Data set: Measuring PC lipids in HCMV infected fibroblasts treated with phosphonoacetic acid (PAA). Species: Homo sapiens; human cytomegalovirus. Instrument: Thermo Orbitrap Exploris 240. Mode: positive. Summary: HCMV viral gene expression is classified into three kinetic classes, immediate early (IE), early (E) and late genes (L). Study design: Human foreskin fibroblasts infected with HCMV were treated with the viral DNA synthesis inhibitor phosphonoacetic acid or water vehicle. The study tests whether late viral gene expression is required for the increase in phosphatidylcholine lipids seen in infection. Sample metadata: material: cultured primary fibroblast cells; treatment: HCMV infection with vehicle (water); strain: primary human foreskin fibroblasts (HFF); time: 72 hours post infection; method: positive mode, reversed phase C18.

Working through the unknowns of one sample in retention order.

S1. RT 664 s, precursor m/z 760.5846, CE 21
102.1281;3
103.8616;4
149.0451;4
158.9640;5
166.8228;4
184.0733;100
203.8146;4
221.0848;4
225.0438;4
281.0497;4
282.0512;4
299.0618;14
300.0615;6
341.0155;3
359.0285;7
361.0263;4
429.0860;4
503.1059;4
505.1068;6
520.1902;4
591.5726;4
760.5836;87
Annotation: Probably PC 34:1, C42H82NO8P, as [M+H]+. The spectrum may be mixed.
Annotated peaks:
149.0451: C5H9O5+
184.0733: C5H15NO4P+
760.5836: C42H83NO8P+ (precursor)

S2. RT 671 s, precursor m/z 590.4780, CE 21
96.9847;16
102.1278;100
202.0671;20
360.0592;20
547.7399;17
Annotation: Ranked ion formulas (unconfirmed): C36H64NO5+ 0.14. The spectrum may be mixed.

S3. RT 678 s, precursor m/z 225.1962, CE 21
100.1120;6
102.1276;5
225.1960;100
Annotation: Likely formula C13H24N2O ([M+H]+, ion C13H25N2O+).
Annotated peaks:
100.1120: C6H14N+ (C7H11NO lost)
102.1276: C6H16N+ (C7H9NO lost)
225.1960: C13H25N2O+ (precursor)
